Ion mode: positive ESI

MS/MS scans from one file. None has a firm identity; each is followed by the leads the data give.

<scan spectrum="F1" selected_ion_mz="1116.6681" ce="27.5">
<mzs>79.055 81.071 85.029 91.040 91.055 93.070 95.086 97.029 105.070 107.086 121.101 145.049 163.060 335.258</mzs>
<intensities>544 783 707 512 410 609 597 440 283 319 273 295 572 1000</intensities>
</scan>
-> Small ions: 121.101 C9H13+, 107.086 C8H11+, 105.070 C8H9+, 97.029 C5H5O2+, 95.086 C7H11+, 93.070 C7H9+, 91.055 C7H7+, 91.040 C3H7O3+, 85.029 C4H5O2+, 81.071 C6H9+, 79.055 C6H7+.

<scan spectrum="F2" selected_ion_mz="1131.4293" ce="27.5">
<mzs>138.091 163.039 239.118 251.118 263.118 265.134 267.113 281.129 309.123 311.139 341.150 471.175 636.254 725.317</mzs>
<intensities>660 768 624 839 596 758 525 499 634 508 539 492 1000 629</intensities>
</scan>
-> Small ions: 138.091 C8H12NO+.

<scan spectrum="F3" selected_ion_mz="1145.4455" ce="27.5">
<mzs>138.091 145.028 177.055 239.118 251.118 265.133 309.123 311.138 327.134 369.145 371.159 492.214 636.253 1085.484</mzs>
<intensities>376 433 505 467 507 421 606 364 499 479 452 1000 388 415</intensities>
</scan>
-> Small ions: 138.091 C8H12NO+.

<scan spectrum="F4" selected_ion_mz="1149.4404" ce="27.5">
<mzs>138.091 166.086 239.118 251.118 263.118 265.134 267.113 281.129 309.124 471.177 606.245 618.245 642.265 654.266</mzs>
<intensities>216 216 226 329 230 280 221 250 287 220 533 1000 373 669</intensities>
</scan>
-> Small ions: 138.091 C8H12NO+.

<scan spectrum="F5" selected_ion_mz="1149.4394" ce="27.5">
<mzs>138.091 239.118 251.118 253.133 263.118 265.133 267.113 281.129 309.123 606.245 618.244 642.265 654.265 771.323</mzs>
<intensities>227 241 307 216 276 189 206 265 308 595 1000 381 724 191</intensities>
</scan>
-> Small ions: 138.091 C8H12NO+.

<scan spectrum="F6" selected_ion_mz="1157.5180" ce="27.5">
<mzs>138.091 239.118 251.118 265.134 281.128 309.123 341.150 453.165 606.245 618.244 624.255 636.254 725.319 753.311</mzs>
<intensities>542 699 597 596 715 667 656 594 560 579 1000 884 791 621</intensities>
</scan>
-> Small ions: 138.091 C8H12NO+.

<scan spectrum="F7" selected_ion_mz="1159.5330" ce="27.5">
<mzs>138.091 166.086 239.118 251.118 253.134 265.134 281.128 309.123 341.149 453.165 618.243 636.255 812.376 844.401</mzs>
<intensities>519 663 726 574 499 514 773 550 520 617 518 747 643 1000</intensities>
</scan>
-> Small ions: 138.091 C8H12NO+.

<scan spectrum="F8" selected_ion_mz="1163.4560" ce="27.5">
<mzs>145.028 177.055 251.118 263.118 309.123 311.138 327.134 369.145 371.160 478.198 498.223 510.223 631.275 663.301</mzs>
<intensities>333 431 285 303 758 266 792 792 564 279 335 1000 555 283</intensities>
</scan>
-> Not annotated.

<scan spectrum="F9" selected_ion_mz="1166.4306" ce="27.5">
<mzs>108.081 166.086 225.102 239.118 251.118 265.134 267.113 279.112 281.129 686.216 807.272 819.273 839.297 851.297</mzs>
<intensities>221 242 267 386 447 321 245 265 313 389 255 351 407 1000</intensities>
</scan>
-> Small ions: 108.081 C7H10N+.

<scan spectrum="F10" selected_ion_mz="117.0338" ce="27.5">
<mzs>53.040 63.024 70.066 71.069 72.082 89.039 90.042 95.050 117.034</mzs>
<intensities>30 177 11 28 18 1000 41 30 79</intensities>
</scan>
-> Ion formula probably C8H5O+.
Peak formulas, by exact mass: m/z 63.024 C5H3+; m/z 89.039 C7H5+; m/z 117.034 C8H5O+ (precursor)

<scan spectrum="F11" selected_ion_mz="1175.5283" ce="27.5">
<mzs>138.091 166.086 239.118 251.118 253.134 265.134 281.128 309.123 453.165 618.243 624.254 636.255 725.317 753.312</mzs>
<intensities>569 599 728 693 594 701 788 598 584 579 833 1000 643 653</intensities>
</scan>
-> Small ions: 138.091 C8H12NO+.

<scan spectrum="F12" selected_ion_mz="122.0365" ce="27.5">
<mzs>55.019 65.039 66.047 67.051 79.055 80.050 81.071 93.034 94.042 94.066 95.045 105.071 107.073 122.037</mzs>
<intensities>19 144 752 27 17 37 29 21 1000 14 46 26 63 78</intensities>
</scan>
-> Losses from the precursor: CO to 94.042. Formula candidates: C3H9NO2P+ 0.09.

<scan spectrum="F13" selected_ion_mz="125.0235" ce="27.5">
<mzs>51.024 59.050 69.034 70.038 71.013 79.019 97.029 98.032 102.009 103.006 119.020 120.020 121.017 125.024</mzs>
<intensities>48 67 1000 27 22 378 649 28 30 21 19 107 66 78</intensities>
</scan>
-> C6H5O3+; most likely C6H4O3 as [M+H]+. No structure assigned.
Peak formulas, by exact mass: m/z 51.024 C4H3+; m/z 69.034 C4H5O+; m/z 79.019 C5H3O+; m/z 97.029 C5H5O2+; m/z 125.024 C6H5O3+ (precursor)
Chance of each structure for C6H4O3 [M+H]+: O=C1C=CC(O)=CC1=O (in silico) (17%); 2-methylidenepyran-3,4-dione, C=C1OC=CC(=O)C1=O (5%); something else (78%)

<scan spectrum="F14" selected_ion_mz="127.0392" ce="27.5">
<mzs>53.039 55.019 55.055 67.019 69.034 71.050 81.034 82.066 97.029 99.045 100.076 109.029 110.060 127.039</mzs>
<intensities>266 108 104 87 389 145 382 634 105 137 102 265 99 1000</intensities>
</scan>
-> Composition C6H7O3+; not identified further.
Peak formulas, by exact mass: m/z 53.039 C4H5+; m/z 55.019 C3H3O+; m/z 55.055 C4H7+; m/z 67.019 C4H3O+; m/z 69.034 C4H5O+; m/z 71.050 C4H7O+; m/z 81.034 C5H5O+; m/z 97.029 C5H5O2+; m/z 99.045 C5H7O2+; m/z 109.029 C6H5O2+; m/z 127.039 C6H7O3+ (precursor)

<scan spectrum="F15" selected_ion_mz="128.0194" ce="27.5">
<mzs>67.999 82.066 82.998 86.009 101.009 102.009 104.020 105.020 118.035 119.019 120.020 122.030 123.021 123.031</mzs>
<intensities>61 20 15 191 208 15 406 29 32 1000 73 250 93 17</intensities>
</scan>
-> Likely magnesium adduct ion: MgC3H6NO3+.

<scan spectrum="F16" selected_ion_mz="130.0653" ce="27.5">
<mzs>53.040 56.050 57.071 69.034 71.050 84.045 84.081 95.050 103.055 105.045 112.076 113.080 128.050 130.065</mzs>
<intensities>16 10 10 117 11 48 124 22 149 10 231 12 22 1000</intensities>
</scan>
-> Ion formula probably C9H8N+. This spectrum alone may not be enough to confirm it.

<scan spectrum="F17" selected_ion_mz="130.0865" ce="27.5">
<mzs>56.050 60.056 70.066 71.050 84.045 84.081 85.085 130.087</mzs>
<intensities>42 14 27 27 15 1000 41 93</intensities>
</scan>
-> Tentatively Pipecolic acid, O=C(O)C1CCCCN1 (C6H11NO2, [M+H]+).
Peak formulas, by exact mass: m/z 56.050 C3H6N+; m/z 84.081 C5H10N+; m/z 130.087 C6H12NO2+ (precursor)
Chance of each structure for C6H11NO2 [M+H]+: Pipecolic acid, O=C(O)C1CCCCN1 (61%); something else (39%)

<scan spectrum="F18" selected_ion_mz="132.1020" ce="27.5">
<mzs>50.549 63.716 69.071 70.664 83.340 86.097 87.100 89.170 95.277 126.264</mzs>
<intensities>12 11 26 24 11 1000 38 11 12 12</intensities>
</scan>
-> Tentatively Leucine, CC(C)CC(N)C(=O)O or a related isomer (C6H13NO2, [M+H]+). Likely class: Carboxylic acids and derivatives.
Peak formulas, by exact mass: m/z 86.097 C5H12N+
Chance of each structure for C6H13NO2 [M+H]+: Leucine, CC(C)CC(N)C(=O)O (56%); Isoleucine, CCC(C)C(N)C(=O)O (8%); something else (36%)

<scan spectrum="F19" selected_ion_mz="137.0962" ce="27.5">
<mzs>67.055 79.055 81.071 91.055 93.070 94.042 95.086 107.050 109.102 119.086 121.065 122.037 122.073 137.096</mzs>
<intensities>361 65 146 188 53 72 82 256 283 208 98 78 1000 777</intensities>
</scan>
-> C9H13O+; most likely C9H12O as [M+H]+. No structure assigned.
Peak formulas, by exact mass: m/z 67.055 C5H7+; m/z 79.055 C6H7+; m/z 81.071 C6H9+; m/z 91.055 C7H7+; m/z 93.070 C7H9+; m/z 95.086 C7H11+; m/z 107.050 C7H7O+; m/z 109.102 C8H13+; m/z 119.086 C9H11+; m/z 121.065 C8H9O+; m/z 122.073 C8H10O+•; m/z 137.096 C9H13O+ (precursor)
Chance of each structure for C9H12O [M+H]+: 2,4,4-trimethylcyclohexa-2,5-dien-1-one, CC1=CC(C)(C)C=CC1=O (22%); 2,3,6-Trimethylphenol, Cc1ccc(C)c(O)c1C (15%); 2,3,5-trimethylphenol, Cc1cc(C)c(C)c(O)c1 (9%); 2,3,4-trimethylcyclohexa-2,5-dien-1-one, CC1=C(C)C(C)C=CC1=O (6%); 3,4,5-trimethylphenol, Cc1cc(O)cc(C)c1C (6%); something else (42%)

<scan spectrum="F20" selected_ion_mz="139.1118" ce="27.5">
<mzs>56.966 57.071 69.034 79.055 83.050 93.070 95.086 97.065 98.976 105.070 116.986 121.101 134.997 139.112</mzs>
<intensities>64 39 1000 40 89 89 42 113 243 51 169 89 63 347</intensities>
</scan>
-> Tentatively Isophorone, CC1=CC(=O)CC(C)(C)C1 (C9H14O, [M+H]+).
Peak formulas, by exact mass: m/z 69.034 C4H5O+; m/z 79.055 C6H7+; m/z 83.050 C5H7O+; m/z 93.070 C7H9+; m/z 95.086 C7H11+; m/z 97.065 C6H9O+; m/z 105.070 C8H9+; m/z 121.101 C9H13+; m/z 139.112 C9H15O+ (precursor)
Chance of each structure for C9H14O [M+H]+: Isophorone, CC1=CC(=O)CC(C)(C)C1 (62%); 4-ethyl-3,4-dimethylcyclopent-2-en-1-one, CCC1(C)CC(=O)C=C1C (8%); 2-ethylidene-4,4-dimethylcyclopentan-1-one, CC=C1CC(C)(C)CC1=O (5%); 5-ethyl-3-methylcyclohex-2-en-1-one, CCC1CC(=O)C=C(C)C1 (4%); 3,6-dimethylcyclohept-2-en-1-one, CC1=CC(=O)CC(C)CC1 (4%); something else (17%)

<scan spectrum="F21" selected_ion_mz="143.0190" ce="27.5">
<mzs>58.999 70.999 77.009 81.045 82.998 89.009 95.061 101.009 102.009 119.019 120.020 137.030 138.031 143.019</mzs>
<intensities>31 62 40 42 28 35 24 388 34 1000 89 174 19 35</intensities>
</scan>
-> Likely magnesium adduct ion: MgC4H7O4+.

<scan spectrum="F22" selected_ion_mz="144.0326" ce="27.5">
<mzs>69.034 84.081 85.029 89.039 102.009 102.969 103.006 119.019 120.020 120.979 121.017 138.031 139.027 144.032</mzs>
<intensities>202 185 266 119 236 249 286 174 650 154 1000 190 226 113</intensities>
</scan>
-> Likely calcium adduct ion: CaC4H10NO2+.

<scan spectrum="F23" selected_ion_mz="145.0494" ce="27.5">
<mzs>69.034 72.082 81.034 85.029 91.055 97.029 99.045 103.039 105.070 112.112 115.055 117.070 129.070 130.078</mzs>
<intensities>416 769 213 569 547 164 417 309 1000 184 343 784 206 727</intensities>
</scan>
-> Ion formula probably C6H9O4+. This spectrum alone may not be enough to confirm it. Some main peaks are unassigned, so the spectrum may be mixed.

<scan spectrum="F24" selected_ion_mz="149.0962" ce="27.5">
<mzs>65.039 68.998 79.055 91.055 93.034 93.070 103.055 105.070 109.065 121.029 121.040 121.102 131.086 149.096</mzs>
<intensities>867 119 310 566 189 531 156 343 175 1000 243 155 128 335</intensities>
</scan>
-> Composition C10H13O+; not identified further.
Peak formulas, by exact mass: m/z 65.039 C5H5+; m/z 79.055 C6H7+; m/z 91.055 C7H7+; m/z 93.034 C6H5O+; m/z 93.070 C7H9+; m/z 103.055 C8H7+; m/z 105.070 C8H9+; m/z 109.065 C7H9O+; m/z 121.102 C9H13+; m/z 131.086 C10H11+; m/z 149.096 C10H13O+ (precursor)

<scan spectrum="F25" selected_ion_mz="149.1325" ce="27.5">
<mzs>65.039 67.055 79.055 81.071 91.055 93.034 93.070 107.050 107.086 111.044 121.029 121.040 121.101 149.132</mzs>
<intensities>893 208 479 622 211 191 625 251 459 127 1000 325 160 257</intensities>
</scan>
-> Composition C11H17+; not identified further.
Peak formulas, by exact mass: m/z 65.039 C5H5+; m/z 67.055 C5H7+; m/z 79.055 C6H7+; m/z 81.071 C6H9+; m/z 91.055 C7H7+; m/z 93.070 C7H9+; m/z 107.086 C8H11+; m/z 121.101 C9H13+; m/z 149.132 C11H17+ (precursor)

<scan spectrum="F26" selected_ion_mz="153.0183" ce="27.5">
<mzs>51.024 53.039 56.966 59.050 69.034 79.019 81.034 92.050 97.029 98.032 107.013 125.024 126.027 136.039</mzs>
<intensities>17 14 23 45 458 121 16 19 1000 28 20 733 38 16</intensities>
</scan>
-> C7H5O4+; most likely C7H4O4 as [M+H]+. No structure assigned.
Peak formulas, by exact mass: m/z 69.034 C4H5O+; m/z 79.019 C5H3O+; m/z 97.029 C5H5O2+; m/z 125.024 C6H5O3+

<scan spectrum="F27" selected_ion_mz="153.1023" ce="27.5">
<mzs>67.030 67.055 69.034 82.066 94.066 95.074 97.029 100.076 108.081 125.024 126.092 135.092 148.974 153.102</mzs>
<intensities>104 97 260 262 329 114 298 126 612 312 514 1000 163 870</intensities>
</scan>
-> C8H13N2O+; most likely C8H12N2O as [M+H]+. No structure assigned.
Peak formulas, by exact mass: m/z 67.030 C3H3N2+; m/z 67.055 C5H7+; m/z 69.034 C4H5O+; m/z 82.066 C5H8N+; m/z 94.066 C6H8N+; m/z 100.076 C5H10NO+; m/z 108.081 C7H10N+; m/z 126.092 C7H12NO+; m/z 135.092 C8H11N2+; m/z 153.102 C8H13N2O+ (precursor)

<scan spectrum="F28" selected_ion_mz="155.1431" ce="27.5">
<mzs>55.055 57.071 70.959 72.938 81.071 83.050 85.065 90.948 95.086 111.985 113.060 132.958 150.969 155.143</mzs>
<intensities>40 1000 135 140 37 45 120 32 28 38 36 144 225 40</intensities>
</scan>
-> Ion formula probably C10H19O+. This spectrum alone may not be enough to confirm it.
Peak formulas, by exact mass: m/z 55.055 C4H7+; m/z 57.071 C4H9+; m/z 83.050 C5H7O+; m/z 85.065 C5H9O+; m/z 155.143 C10H19O+ (precursor)

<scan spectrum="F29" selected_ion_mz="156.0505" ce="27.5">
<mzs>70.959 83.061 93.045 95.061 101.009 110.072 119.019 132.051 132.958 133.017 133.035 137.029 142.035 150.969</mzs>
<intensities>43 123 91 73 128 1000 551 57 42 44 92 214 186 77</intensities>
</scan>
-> Likely magnesium adduct ion: MgC5H10NO3+.
